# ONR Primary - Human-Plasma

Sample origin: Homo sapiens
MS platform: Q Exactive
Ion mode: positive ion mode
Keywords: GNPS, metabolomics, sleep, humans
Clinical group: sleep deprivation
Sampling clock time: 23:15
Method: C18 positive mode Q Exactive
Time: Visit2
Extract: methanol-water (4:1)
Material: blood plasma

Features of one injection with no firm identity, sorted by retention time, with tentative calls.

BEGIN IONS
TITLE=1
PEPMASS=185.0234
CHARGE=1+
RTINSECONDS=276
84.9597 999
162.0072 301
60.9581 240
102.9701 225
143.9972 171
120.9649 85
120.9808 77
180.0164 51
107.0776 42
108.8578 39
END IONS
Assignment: Probably not a sample metabolite as such: calcium adduct ion, CaC5H9N2O3+. (p = 0.93)

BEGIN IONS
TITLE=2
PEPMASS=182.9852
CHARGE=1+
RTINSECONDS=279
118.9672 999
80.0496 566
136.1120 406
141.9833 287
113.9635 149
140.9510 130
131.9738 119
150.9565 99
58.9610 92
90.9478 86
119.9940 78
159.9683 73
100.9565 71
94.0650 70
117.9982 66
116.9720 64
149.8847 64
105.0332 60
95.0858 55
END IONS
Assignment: Likely inorganic or metal-containing ion. (p = 0.80)

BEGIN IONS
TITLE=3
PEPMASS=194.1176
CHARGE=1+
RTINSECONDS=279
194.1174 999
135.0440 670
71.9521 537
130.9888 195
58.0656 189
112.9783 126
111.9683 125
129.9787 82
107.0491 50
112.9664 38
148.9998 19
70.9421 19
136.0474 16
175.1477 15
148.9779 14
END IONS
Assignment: Ion C11H16NO2+, likely [M]+ of C11H16NO2; structure open.

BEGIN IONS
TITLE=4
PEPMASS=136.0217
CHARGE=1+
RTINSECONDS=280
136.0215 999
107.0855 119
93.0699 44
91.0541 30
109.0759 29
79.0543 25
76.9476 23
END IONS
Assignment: Best ion formula, uncertain: C7H6NS+.

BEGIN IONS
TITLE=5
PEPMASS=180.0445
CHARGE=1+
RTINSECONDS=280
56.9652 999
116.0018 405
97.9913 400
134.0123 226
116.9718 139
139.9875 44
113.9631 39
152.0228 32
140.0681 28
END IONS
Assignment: Probably not a sample metabolite as such: calcium adduct ion, CaC6H10N3O+. (p = 0.94)

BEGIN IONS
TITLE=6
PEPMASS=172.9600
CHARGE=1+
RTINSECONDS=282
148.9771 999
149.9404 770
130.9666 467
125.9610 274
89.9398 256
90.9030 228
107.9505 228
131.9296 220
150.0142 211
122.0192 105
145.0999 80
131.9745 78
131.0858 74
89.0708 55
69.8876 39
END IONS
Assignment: Likely inorganic or metal-containing ion. (p = 0.80)

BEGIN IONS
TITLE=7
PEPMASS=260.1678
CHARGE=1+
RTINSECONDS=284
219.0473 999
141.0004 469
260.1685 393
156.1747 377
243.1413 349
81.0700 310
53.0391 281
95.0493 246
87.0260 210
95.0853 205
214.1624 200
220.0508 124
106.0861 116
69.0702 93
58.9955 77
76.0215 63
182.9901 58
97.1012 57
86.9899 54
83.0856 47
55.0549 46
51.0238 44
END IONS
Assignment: Best ion formula, uncertain: C13H26NO2S+. Class: Carboxylic acids and derivatives. (p = 0.77).
Annotated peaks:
51.0238 C4H3+
53.0391 C4H5+
55.0549 C4H7+
58.9955 C2H3S+
69.0702 C5H9+
76.0215 C2H6NS+
81.0700 C6H9+
83.0856 C6H11+
86.9899 C3H3OS+
87.0260 C4H7S+
95.0493 C6H7O+
95.0853 C7H11+
97.1012 C7H13+
106.0861 C4H12NO2+
156.1747 C10H22N+
214.1624 C12H24NS+ loss of CH2O2
243.1413 C13H23O2S+ loss of NH3
260.1685 precursor

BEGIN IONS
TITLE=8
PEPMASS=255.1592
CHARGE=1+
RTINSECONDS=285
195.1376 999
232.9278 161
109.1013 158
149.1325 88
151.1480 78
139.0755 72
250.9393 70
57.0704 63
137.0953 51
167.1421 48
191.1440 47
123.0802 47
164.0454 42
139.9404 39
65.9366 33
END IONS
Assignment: Ion C14H23O4+, likely [M+H]+ of C14H22O4; structure open. (p = 0.89).
Annotated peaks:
57.0704 C4H9+
109.1013 C8H13+
123.0802 C8H11O+
137.0953 C9H13O+
139.0755 C8H11O2+
149.1325 C11H17+
151.1480 C11H19+
167.1421 C11H19O+ loss of C3H4O3
195.1376 C12H19O2+ loss of C2H4O2

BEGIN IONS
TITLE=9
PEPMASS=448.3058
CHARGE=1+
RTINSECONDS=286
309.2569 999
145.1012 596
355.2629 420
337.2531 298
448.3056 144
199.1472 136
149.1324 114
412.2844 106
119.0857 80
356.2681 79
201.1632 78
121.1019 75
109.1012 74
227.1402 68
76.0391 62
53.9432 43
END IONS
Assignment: Ion C26H42NO5+, likely [M+H]+ of C26H41NO5; structure open. Class: Steroids and steroid derivatives. (p = 0.89).
Candidates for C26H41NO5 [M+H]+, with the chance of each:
CC(CCC(=O)NCC(=O)O)C1CCC2C3CCC4CC(O)CCC4(C)C3CC(=O)C12C (in silico), p=0.16
other, p=0.84
Annotated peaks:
76.0391 C2H6NO2+
109.1012 C8H13+
119.0857 C9H11+
121.1019 C9H13+
145.1012 C11H13+
149.1324 C11H17+
199.1472 C15H19+
201.1632 C15H21+
309.2569 C23H33+
337.2531 C24H33O+
355.2629 C24H35O2+ loss of C2H7NO3
412.2844 C26H38NO3+ loss of 2 H2O
448.3056 precursor

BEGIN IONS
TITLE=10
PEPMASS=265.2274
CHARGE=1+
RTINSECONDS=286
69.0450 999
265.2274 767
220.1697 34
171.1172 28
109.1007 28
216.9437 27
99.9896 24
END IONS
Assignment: Best ion formula, uncertain: C16H29N2O+. (p = 0.75).
Candidates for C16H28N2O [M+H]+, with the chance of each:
1-cyclohexyl-2-imidazol-1-yl-4,4-dimethylpentan-3-ol, CC(C)(C)C(O)C(CC1CCCCC1)n1ccnc1, p=0.17
other, p=0.83
Annotated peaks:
69.0450 C3H5N2+
265.2274 precursor

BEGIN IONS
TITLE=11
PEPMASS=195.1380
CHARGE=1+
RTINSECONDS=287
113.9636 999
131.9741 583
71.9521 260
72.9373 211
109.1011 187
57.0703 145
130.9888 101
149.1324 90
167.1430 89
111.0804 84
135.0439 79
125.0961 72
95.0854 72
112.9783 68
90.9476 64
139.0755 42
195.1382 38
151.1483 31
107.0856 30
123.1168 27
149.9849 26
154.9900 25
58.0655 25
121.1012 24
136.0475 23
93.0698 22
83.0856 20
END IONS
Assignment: Ion C12H19O2+, likely [M+H]+ of C12H18O2; structure open. Much of the strong signal is not assigned to this ion.

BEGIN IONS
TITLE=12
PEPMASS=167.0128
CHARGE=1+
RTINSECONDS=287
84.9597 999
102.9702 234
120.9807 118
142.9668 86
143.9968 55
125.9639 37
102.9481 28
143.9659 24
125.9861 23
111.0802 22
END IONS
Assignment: Likely inorganic or metal-containing ion. (p = 0.80)

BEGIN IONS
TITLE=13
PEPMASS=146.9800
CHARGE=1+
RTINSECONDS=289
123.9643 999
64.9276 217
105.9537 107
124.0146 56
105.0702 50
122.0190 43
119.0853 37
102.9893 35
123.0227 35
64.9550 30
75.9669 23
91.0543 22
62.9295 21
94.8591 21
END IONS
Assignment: Likely inorganic or metal-containing ion. A better scan would help confirm this. (p = 0.78)

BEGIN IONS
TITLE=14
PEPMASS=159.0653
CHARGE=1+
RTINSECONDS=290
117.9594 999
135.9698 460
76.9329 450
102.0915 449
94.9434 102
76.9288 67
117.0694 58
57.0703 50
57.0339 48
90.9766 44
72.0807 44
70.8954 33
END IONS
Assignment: Likely inorganic or metal-containing ion. (p = 0.80)

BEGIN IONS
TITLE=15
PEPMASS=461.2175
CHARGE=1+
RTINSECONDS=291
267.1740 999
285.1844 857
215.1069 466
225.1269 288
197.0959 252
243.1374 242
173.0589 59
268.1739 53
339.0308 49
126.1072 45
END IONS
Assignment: Ion C25H33O8+, likely [M+H]+ of C25H32O8; structure open. (p = 0.88).
Annotated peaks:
173.0589 C11H9O2+
197.0959 C14H13O+
215.1069 C14H15O2+
225.1269 C16H17O+
243.1374 C16H19O2+
267.1740 C19H23O+
285.1844 C19H25O2+

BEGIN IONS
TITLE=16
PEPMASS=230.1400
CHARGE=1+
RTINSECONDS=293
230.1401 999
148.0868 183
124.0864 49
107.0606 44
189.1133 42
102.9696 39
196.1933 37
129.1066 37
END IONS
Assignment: Best ion formula, uncertain: C12H16N5+. (p = 0.66).
Candidates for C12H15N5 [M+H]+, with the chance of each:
Cc1cc(Nc2cc(C)nc(C)n2)nc(C)n1, p=0.30
other, p=0.70
Annotated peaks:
107.0606 C6H7N2+
124.0864 C6H10N3+
148.0868 C8H10N3+ loss of C4H6N2
189.1133 C10H13N4+ loss of C2H3N
230.1401 precursor

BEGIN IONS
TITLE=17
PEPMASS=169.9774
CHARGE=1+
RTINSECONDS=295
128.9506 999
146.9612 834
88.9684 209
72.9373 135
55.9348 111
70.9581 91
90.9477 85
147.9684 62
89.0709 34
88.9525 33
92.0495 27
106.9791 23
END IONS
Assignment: Likely inorganic or metal-containing ion. (p = 0.80)

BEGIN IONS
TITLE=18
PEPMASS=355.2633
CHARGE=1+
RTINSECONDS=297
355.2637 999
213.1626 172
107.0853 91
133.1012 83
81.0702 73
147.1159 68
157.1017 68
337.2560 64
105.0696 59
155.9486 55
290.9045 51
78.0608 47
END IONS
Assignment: Best ion formula, uncertain: C24H35O2+. (p = 0.90).
Candidates, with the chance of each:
O=C1C2CCCCC2C2C1CCC1C2CCC2C3CCCCC3C(=O)C21 as [M+H]+, p=0.09
CC(CCC(=O)O)C1CCC2C3=CCC4C=CCCC4(C)C3C=CC21C as [M+H]+, p=0.04
CC1(C2CCC3C4CC=C5CC(O)CCC5(C)C4CCC32C)CCC(=O)O1 as [M+H-H2O]+, p=0.04
other, p=0.83
Annotated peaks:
81.0702 C6H9+
105.0696 C8H9+
107.0853 C8H11+
133.1012 C10H13+
147.1159 C11H15+
157.1017 C12H13+
355.2637 precursor

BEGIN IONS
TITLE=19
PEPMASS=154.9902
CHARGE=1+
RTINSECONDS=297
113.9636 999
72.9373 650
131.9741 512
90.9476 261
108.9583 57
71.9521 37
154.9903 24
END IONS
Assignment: Likely inorganic or metal-containing ion. (p = 0.80)
